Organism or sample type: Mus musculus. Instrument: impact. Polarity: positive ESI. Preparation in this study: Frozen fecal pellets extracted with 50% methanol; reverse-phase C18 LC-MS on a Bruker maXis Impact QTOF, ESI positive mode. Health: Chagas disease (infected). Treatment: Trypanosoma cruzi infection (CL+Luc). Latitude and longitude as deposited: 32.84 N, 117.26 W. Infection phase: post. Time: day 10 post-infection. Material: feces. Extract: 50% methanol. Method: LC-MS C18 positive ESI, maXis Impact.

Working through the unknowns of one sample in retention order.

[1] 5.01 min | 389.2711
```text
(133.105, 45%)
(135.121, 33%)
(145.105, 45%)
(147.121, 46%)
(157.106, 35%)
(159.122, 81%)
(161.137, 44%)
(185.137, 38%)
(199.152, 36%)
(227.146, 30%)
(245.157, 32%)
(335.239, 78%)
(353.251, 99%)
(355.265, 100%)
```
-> Ion formula C24H37O4+; adduct and structure open. Much of the strong signal is not assigned to this ion.

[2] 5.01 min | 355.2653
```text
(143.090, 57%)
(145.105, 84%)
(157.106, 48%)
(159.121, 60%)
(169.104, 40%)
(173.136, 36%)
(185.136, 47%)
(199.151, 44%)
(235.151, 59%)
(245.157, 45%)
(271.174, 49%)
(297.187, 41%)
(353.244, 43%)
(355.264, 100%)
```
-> Ion formula C24H35O2+; adduct and structure open. This scan alone may not settle the call.

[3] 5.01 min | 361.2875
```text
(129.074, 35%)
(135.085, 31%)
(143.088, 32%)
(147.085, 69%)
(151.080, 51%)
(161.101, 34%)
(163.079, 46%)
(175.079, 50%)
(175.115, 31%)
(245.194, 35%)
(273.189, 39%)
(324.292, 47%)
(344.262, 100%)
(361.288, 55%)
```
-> Tentative composition C22H37N2O2+. Much of the strong signal is not assigned to this ion.

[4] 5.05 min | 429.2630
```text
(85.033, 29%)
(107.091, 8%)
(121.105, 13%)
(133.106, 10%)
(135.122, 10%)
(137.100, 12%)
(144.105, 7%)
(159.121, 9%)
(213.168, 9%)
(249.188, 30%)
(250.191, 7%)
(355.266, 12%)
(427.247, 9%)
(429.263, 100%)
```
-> Tentative composition C24H38NaO5+.

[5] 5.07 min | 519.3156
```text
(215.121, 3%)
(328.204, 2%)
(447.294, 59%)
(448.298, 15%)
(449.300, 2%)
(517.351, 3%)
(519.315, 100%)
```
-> Tentative composition C24H48NaO10+. This ion alone may not settle the call. Estimated probability 0.64.

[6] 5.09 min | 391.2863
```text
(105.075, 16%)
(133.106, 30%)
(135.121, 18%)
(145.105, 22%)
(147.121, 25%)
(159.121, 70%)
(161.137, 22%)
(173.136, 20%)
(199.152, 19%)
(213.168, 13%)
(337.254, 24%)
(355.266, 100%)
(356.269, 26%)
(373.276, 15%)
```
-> Ion formula C24H39O4+; adduct and structure open. This scan alone may not settle the call. Much of the strong signal is not assigned to this ion.

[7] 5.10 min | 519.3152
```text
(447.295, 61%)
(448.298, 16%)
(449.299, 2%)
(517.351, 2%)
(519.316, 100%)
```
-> Tentative composition C24H48NaO10+. This ion alone may not settle the call. Estimated probability 0.71.

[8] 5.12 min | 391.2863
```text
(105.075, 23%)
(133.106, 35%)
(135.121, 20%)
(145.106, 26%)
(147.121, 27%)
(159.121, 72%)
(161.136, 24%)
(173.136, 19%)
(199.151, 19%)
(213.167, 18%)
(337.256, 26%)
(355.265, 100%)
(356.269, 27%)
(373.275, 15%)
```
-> Ion formula C24H39O4+; adduct and structure open. This scan alone may not settle the call. Much of the strong signal is not assigned to this ion.

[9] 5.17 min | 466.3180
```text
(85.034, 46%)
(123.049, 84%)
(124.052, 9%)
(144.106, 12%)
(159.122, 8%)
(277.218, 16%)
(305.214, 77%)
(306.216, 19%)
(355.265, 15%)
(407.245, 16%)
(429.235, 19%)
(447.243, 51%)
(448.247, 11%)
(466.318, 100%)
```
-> Ion formula C26H44NO6+; adduct and structure open.

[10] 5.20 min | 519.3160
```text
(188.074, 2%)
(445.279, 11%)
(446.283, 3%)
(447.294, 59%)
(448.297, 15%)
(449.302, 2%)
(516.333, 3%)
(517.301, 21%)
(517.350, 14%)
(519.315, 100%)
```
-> Likely formula C24H48O10 ([M+Na]+, ion C24H48NaO10+). Likely class: Carboxylic acids and derivatives. This scan alone may not settle the call. Estimated probability 0.79.
Structure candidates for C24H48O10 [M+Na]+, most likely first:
0.16 CC(O)COC(C)COC(C)COC(C)COC(C)COC(C)COC(C)COCCC(=O)O
0.03 CC(O)COC(C)COC(C)COC(C)COC(C)COC(C)COC(C)COC(C)C(=O)O (in silico)
0.81 not listed

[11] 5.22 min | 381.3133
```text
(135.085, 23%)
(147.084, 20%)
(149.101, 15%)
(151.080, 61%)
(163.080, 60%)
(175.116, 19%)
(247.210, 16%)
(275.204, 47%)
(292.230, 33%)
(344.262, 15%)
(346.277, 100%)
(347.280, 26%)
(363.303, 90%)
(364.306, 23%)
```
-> Tentative composition C22H41N2O3+. This scan alone may not settle the call. Much of the strong signal is not assigned to this ion.

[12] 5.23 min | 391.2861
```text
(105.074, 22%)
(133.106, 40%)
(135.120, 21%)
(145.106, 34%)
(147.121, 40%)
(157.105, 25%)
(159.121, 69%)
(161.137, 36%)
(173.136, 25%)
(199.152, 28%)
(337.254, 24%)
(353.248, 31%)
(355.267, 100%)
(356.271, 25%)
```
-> Ion formula C24H39O4+; adduct and structure open. This scan alone may not settle the call. Much of the strong signal is not assigned to this ion.

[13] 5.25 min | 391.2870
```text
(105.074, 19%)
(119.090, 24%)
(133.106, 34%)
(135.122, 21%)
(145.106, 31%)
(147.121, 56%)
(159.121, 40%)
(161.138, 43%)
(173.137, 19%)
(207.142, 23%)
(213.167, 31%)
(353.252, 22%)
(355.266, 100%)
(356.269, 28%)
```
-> Ion formula C24H39O4+; adduct and structure open. This scan alone may not settle the call. Much of the strong signal is not assigned to this ion.

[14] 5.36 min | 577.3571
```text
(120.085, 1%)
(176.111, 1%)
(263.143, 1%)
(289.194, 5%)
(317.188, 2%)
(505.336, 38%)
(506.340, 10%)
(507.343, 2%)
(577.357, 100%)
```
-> Tentative composition C40H46N2Na+. This ion alone may not settle the call.

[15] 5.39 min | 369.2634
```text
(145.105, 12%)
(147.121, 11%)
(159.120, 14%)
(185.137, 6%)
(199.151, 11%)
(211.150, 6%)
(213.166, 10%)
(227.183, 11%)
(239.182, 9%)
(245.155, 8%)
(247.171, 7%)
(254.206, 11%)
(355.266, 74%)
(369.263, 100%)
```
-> Tentative composition C21H37O5+. This ion alone may not settle the call.

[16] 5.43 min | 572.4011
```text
(103.080, 9%)
(131.074, 43%)
(189.115, 6%) C9H17O4+
(505.336, 100%) C26H49O9+ loss of CH9NO2
```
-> Ion formula C27H58NO11+; adduct and structure open. Likely class: Organooxygen compounds. This scan alone may not settle the call. Estimated probability 0.94.

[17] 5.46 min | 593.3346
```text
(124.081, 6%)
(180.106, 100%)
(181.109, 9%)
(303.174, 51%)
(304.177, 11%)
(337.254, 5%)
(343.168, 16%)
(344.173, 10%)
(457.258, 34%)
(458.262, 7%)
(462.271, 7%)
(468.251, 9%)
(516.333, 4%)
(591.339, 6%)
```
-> Ion formula C33H45N4O6+; adduct and structure open.

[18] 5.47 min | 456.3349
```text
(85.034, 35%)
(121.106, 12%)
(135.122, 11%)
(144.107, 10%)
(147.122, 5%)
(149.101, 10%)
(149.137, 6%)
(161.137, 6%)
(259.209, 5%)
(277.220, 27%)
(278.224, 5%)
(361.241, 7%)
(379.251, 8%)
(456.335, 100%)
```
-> Tentative composition C25H46NO6+.

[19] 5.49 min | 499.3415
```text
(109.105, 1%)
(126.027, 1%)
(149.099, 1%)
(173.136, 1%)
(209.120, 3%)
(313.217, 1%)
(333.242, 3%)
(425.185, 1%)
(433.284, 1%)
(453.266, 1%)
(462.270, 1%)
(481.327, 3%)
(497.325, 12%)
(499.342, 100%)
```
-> Tentative composition C29H48NaO5+.

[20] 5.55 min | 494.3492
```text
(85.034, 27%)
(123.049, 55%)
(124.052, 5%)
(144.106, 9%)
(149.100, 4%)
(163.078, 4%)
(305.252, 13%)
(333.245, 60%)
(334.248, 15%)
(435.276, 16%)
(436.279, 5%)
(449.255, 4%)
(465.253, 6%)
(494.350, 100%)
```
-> Tentative composition C28H48NO6+. This scan alone may not settle the call.

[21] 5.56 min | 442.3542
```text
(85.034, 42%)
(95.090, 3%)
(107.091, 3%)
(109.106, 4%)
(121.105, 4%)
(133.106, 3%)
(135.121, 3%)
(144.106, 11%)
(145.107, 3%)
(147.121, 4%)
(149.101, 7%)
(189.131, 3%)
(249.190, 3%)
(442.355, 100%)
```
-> Tentative composition C25H48NO5+. This scan alone may not settle the call.

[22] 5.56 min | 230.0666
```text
(128.065, 8%)
(130.034, 21%) C5H8NOS+
(147.033, 7%)
(156.087, 10%)
(158.065, 40%)
(169.057, 47%)
(170.062, 10%)
(174.042, 18%)
(184.078, 10%) C12H10NO+ loss of CH2S
(196.081, 7%)
(197.086, 13%)
(202.035, 98%) C11H8NOS+ loss of C2H4
(202.073, 9%)
(230.067, 100%) precursor
```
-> Tentative composition C13H12NOS+. This scan alone may not settle the call. Estimated probability 0.72.

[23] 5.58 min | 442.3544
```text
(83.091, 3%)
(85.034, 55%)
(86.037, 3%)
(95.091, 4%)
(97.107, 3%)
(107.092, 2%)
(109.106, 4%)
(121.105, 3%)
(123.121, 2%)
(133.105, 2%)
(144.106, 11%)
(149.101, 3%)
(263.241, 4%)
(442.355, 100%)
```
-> Tentative composition C25H48NO5+.

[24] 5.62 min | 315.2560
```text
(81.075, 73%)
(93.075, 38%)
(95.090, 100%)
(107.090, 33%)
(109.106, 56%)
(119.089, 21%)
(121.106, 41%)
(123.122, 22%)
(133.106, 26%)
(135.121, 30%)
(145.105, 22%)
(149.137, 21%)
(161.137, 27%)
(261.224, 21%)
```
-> Likely formula C18H34O4 ([M+H]+, ion C18H35O4+). Much of the strong signal is not assigned to this ion.

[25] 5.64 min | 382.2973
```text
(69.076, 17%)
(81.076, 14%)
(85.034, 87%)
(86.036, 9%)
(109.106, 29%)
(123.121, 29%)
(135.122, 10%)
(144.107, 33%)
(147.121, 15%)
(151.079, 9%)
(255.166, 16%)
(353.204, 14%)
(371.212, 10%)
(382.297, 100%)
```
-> Tentative composition C22H40NO4+. This scan alone may not settle the call. Much of the strong signal is not assigned to this ion.

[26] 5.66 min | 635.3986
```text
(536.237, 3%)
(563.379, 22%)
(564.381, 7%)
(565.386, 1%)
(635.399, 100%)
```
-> Tentative composition C30H60NaO12+. This ion alone may not settle the call. Estimated probability 0.69.

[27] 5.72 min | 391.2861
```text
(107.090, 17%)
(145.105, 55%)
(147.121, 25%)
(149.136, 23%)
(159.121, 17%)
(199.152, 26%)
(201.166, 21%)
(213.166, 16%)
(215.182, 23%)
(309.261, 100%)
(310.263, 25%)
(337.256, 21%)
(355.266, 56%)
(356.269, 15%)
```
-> Ion formula C24H39O4+; adduct and structure open. This scan alone may not settle the call.

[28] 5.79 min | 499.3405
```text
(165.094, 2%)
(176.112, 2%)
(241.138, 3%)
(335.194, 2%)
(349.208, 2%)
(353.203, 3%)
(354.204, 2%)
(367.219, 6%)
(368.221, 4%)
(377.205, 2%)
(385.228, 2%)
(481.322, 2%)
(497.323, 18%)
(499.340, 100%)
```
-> Tentative composition C29H48NaO5+. This scan alone may not settle the call.

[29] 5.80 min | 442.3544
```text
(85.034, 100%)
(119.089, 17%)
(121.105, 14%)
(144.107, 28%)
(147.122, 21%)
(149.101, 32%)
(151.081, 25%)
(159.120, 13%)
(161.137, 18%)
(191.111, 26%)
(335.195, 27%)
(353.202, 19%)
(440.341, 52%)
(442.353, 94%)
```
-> Tentative composition C25H48NO5+. This scan alone may not settle the call. Much of the strong signal is not assigned to this ion.
